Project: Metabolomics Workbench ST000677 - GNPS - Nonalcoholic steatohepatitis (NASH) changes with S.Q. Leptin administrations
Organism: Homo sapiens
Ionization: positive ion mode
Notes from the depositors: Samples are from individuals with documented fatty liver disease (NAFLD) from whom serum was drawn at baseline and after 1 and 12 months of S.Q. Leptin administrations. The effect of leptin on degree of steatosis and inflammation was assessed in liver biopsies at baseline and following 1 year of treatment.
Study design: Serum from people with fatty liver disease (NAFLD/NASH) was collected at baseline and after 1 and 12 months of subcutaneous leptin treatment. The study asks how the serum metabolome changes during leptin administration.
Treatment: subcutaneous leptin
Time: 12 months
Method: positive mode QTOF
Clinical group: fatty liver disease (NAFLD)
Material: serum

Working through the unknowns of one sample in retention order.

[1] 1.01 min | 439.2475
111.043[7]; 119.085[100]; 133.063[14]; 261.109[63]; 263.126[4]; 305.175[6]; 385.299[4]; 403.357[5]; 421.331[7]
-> By mass alone: 119.085 C9H11+. Formula candidates: C25H36NaO5+, score 0.10.

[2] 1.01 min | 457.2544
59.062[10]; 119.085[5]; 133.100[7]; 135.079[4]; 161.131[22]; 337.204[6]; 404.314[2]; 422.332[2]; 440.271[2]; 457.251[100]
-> By mass alone: 119.085 C9H11+.

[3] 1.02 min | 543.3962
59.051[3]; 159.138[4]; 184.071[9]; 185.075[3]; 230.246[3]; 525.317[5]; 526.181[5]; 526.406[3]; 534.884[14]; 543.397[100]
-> Unknown.

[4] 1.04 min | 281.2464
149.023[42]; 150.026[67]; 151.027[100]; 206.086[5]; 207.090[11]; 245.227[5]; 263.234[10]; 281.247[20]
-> Ion formula probably C18H33O2+. Another ion of the same compound would help confirm this. Some main peaks are unassigned, so the spectrum may be mixed.

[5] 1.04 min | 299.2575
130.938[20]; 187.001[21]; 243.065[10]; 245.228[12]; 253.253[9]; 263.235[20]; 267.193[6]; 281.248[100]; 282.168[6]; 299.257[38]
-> Precursor loses H2O to 281.248, 3 H2O to 245.228. Formula candidates: C18H35O3+, score 0.91. If C18H35O3+: fragments: 281.248 C18H33O2+, 263.235 C18H31O+, 253.253 C17H33O+, 245.228 C18H29+.

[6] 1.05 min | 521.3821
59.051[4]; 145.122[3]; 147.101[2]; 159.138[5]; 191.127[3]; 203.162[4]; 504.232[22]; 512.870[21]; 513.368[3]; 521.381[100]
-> Ion formula probably C29H54NaO6+. The call may need more than this one scan.

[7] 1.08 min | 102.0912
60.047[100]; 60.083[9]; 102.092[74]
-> Ion formula probably C5H12NO+.

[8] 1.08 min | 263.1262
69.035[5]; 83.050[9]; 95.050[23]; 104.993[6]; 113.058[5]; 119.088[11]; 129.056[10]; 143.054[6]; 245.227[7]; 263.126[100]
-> Ion formula probably C15H19O4+.

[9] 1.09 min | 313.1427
91.055[75] <C7H7+>; 149.023[100] <C8H5O3+>; 205.086[29] <C12H13O3+>; 239.071[4] <C15H11O3+>; 313.144[40] <C19H21O4+ precursor>
-> [M+H]+ of C19H20O4; probably Benzyl butyl phthalate, CCCCOC(=O)c1ccccc1C(=O)OCc1ccccc1 or a near isomer. Estimated probability 0.81.
Structure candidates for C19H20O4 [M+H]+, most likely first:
- Benzyl butyl phthalate, CCCCOC(=O)c1ccccc1C(=O)OCc1ccccc1 (0.45)
- not listed (0.55)

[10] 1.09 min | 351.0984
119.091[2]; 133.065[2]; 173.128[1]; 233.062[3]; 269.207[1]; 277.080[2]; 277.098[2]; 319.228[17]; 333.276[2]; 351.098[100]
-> Ion formula C19H20KO4+; adduct and structure open. Another ion of the same compound would help confirm this.

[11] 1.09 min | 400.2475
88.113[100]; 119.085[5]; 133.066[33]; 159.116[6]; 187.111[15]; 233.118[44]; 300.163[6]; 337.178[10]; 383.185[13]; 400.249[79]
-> By mass alone: 119.085 C9H11+, 88.113 C5H14N+.

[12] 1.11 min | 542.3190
59.051[2]; 104.107[3] <C5H14NO+>; 159.139[2] <C9H19O2+>; 173.153[4] <C10H21O2+>; 184.073[14] <C5H15NO4P+>; 217.183[2] <C15H23N+•>; 524.314[6] <C28H47NO6P+>; 525.184[5]; 525.398[12]; 542.323[100] <C28H49NO7P+ precursor>
-> Likely the lipid LPC 20:5 (C28H48NO7P, [M+H]+). Estimated probability 0.79.

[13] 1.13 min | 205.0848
65.041[6]; 121.023[5]; 145.006[9]; 146.057[4]; 147.096[13]; 149.023[100] <C8H5O3+>; 162.123[4]; 187.134[5]; 188.096[6]
-> Likely formula C12H12O3 ([M+H]+, ion C12H13O3+). Estimated probability 0.73.

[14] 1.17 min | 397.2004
101.023[4] <C4H5O3+>; 107.085[9] <C8H11+>; 119.085[19] <C9H11+>; 133.064[13] <C9H9O+>; 135.080[27] <C9H11O+>; 149.095[5] <C10H13O+>; 199.110[5] <C14H15O+>; 207.101[27] <C12H15O3+>; 263.126[29] <C15H19O4+>; 397.200[100] <C24H29O5+ precursor>
-> Ion formula probably C24H29O5+. Estimated probability 0.58.
Structure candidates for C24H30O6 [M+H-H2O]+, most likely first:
- Dimethyldibenzylidene sorbitol, Cc1ccc(C2OC3COC(c4ccc(C)c(C)c4)OC3C(C(O)CO)O2)cc1C (0.10)
- Cc1cc(C)cc(C2OC3COC(c4cc(C)cc(C)c4)OC3C(C(O)CO)O2)c1 (0.03)
- not listed (0.87)

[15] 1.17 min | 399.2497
119.084[4]; 135.079[4] <C9H11O+>; 136.086[3]; 199.073[13] <C6H16O5P+>; 256.958[2]; 264.129[3]; 265.129[3]; 299.163[22] <C12H28O6P+>; 338.963[5]; 399.249[100] <C18H40O7P+ precursor>
-> [M+H]+ of C18H39O7P; best candidate, uncertain: Tri(butoxyethyl)phosphate, CCCCOCCOP(=O)(OCCOCCCC)OCCOCCCC. Estimated probability 0.58.
Structure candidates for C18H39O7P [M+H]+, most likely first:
- Tri(butoxyethyl)phosphate, CCCCOCCOP(=O)(OCCOCCCC)OCCOCCCC (0.73)
- tris[1-(2-methylpropoxy)ethyl] phosphate, CC(C)COC(C)OP(=O)(OC(C)OCC(C)C)OC(C)OCC(C)C (0.05)
- not listed (0.22)

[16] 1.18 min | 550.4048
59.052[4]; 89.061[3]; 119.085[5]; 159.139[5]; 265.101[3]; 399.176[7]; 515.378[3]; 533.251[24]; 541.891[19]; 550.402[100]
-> By mass alone: 159.139 C9H19O2+, 119.085 C9H11+, 89.061 C4H9O2+.

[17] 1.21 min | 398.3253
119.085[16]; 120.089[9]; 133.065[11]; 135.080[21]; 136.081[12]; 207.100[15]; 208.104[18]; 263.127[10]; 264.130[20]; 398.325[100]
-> Ion formula probably C23H44NO4+.

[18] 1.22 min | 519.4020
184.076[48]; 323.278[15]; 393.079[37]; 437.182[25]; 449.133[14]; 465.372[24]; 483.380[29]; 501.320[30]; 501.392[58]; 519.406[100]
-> Precursor loses H2O to 501.392, 2 H2O to 483.380, 3 H2O to 465.372.

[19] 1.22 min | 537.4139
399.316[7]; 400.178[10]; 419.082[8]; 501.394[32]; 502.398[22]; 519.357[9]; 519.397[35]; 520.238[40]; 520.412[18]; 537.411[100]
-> Precursor loses 2 H2O to 501.394.

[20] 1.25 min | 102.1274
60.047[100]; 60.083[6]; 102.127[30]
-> Ion formula probably C6H16N+.

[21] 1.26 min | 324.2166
149.023[47] <C8H5O3+>; 205.085[16]; 262.977[2]; 264.238[2]; 279.088[7]; 279.159[48] <C16H23O4+>; 289.214[5]; 307.219[4]; 324.215[100] <C18H30NO4+ precursor>
-> Ion formula C18H30NO4+; adduct and structure open. A better scan would help confirm this. Estimated probability 0.92.

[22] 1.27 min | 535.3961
339.248[23] <C18H36NaO4+>; 417.089[1]; 433.121[2]; 500.383[2]; 518.387[2]; 526.886[1]; 535.394[100] <C30H56NaO6+ precursor>
-> Ion formula probably C30H56NaO6+. Another ion of the same compound would help confirm this. Estimated probability 0.67.

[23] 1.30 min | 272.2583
87.045[11] <C4H7O2+>; 212.236[42] <C14H30N+>; 230.240[2]; 237.217[4]; 254.216[2]; 255.159[4]; 255.233[7] <C16H31O2+>; 272.257[100] <C16H34NO2+ precursor>
-> Ion formula probably C16H34NO2+. The call may need more than this one scan. Estimated probability 0.54.

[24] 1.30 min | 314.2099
119.085[100] <C9H11+>; 249.165[10]; 261.159[4]; 279.172[16] <C20H23O+>; 279.233[6]; 297.242[7]; 314.212[22] <C20H28NO2+ precursor>
-> Likely formula C20H24O2 ([M+NH4]+, ion C20H28NO2+). Estimated probability 0.79.

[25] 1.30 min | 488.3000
119.086[28] <C9H11+>; 133.064[21] <C9H9O+>; 135.080[9] <C9H11O+>; 231.101[11] <C14H15O3+>; 249.114[42] <C17H15NO+•>; 309.171[11] <C17H25O5+>; 415.210[45] <C24H31O6+>; 417.378[7]; 471.274[66] <C28H39O6+>; 488.301[100] <C28H42NO6+ precursor>
-> Ion formula probably C28H42NO6+. Estimated probability 0.89.

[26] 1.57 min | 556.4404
89.060[4] <C4H9O2+>; 133.086[9] <C6H13O3+>; 177.111[6] <C8H17O4+>; 371.228[40] <C16H35O9+>; 497.339[2]; 498.343[14]; 503.407[5]; 521.417[18]; 539.420[14]; 556.440[100] <C28H62NO9+ precursor>
-> Tentatively Octaethylene glycol monododecyl ether, CCCCCCCCCCCCOCCOCCOCCOCCOCCOCCOCCOCCO or a related isomer (C28H58O9, [M+NH4]+). Estimated probability 0.60.
Structure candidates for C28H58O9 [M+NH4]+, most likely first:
- Octaethylene glycol monododecyl ether, CCCCCCCCCCCCOCCOCCOCCOCCOCCOCCOCCOCCO (0.60)
- CCCCCCCCCCC(C)OCCOCCOCCOCCOCCOCCOCCOCCO (in silico) (0.03)
- not listed (0.37)

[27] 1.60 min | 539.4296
379.284[6] <C23H39O4+>; 391.358[13] <C26H47O2+>; 467.383[7]; 468.393[5]; 485.399[10] <C32H53O3+>; 503.410[35] <C32H55O4+>; 504.407[18]; 521.420[100] <C32H57O5+>; 522.427[14] <C32H58O5+•>; 539.431[58] <C32H59O6+ precursor>
-> Likely formula C32H58O6 ([M+H]+, ion C32H59O6+). Estimated probability 0.72.
Structure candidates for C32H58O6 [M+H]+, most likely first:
- 13,20-dioxodotriacontanedioic acid, O=C(O)CCCCCCCCCCCC(=O)CCCCCCC(=O)CCCCCCCCCCCC(=O)O (0.11)
- not listed (0.89)

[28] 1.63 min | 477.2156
117.010[5]; 165.030[12] <C5H10O4P+>; 183.041[20]; 229.002[46] <C5H11O6P2+>; 379.107[12] <C15H25O7P2+>; 417.160[4] <C19H31O6P2+>; 435.167[100] <C19H33O7P2+>; 477.217[60] <C22H39O7P2+ precursor>
-> Ion formula probably C22H39O7P2+. Class: Benzene and substituted derivatives. Estimated probability 0.74.

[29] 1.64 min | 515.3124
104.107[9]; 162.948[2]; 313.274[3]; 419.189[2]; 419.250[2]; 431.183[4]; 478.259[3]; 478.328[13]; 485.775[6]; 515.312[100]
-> By mass alone: 104.107 C5H14NO+. Possible markers: 104.107 (choline).

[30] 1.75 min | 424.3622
89.060[14]; 133.085[22]; 177.111[6]; 239.149[100] <C10H23O6+>; 407.336[51] <C22H47O6+>; 424.363[93] <C22H50NO6+ precursor>
-> [M+NH4]+ of C22H46O6; probably Laureth-5, CCCCCCCCCCCCOCCOCCOCCOCCOCCO or a near isomer. Estimated probability 0.78.
Structure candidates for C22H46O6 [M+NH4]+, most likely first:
- Laureth-5, CCCCCCCCCCCCOCCOCCOCCOCCOCCO (0.78)
- CCCCCCCCCCC(C)OCCOCCOCCOCCOCCO (0.04)
- not listed (0.18)

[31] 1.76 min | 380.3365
89.060[15]; 102.128[12]; 133.085[18]; 177.112[6]; 195.122[100] <C8H19O5+>; 363.310[77] <C20H43O5+>; 380.337[52] <C20H46NO5+ precursor>
-> [M+NH4]+ of C20H42O5; probably 3,6,9,12-Tetraoxatetracosan-1-ol, CCCCCCCCCCCCOCCOCCOCCOCCO or a near isomer. Estimated probability 0.79.
Structure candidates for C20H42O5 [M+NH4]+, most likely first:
- 3,6,9,12-Tetraoxatetracosan-1-ol, CCCCCCCCCCCCOCCOCCOCCOCCO (0.79)
- 2-[2-[2-[2-(3-methylundecoxy)ethoxy]ethoxy]ethoxy]ethanol, CCCCCCCCC(C)CCOCCOCCOCCOCCO (0.04)
- not listed (0.17)

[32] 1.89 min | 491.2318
165.031[8] <C5H10O4P+>; 183.041[16]; 229.002[43] <C5H11O6P2+>; 379.105[9] <C15H25O7P2+>; 435.169[100] <C19H33O7P2+>; 491.234[27] <C23H41O7P2+ precursor>
-> Ion formula probably C23H41O7P2+. Estimated probability 0.59.

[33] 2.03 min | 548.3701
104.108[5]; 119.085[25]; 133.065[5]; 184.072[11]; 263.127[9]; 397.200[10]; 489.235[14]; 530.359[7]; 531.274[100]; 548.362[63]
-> By mass alone: 119.085 C9H11+, 104.108 C5H14NO+.

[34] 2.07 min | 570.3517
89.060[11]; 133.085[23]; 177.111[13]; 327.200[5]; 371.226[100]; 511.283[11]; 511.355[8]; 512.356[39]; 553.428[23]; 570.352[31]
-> Ion formula C28H54NNaO7P+; adduct and structure open. A better scan would help confirm this.
